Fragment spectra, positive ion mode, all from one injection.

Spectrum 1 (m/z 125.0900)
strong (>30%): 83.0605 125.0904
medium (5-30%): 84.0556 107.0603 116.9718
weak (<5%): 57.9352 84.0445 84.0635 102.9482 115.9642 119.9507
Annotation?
Tentatively 2-amino-4,6-dimethylpyrimidine, Cc1cc(C)nc(N)n1 (C6H9N3, [M+H]+). What was isolated is the M+1 isotope of that ion. Elutes at 11.8 min.

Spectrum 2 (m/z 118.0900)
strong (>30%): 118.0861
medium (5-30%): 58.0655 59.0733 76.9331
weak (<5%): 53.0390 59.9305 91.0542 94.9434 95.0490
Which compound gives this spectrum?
Not annotated. Elutes at 6.4 min.

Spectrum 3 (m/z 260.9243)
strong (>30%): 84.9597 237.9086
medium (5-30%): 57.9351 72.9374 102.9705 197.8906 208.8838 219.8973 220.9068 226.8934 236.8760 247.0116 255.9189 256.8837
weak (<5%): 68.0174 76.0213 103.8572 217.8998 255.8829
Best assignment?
Likely inorganic or metal-containing ion. Elutes at 12.0 min.

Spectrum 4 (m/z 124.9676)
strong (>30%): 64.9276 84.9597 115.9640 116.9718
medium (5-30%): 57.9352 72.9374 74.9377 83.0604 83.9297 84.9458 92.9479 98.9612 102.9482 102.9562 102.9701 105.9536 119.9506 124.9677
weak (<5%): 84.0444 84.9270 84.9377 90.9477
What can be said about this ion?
Likely inorganic or metal-containing ion. Elutes at 8.1 min.

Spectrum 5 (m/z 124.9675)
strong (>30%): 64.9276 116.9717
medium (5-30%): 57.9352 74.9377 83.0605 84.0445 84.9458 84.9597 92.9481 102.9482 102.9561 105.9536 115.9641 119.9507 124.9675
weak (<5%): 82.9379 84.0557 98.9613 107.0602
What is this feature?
Likely inorganic or metal-containing ion. Elutes at 8.7 min.

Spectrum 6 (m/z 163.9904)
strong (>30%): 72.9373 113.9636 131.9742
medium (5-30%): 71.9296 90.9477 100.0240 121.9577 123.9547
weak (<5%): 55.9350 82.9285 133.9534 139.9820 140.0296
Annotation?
Likely inorganic or metal-containing ion. Elutes at 4.5 min.

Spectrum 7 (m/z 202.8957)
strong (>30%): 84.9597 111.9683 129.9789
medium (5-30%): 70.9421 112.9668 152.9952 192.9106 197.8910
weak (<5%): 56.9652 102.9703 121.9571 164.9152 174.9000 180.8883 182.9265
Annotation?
Likely inorganic or metal-containing ion. Elutes at 12.0 min.

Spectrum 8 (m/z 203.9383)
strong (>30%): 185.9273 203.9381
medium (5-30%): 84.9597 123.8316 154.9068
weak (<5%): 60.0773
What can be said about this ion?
Likely inorganic or metal-containing ion. Elutes at 12.5 min.

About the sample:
Species: Rattus
Instrument: Q Exactive
Preparation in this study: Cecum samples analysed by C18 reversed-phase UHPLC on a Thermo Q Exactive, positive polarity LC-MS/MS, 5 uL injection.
Material: cecum
Method: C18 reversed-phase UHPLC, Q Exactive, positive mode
Dataset: SEED - Rat Cecum
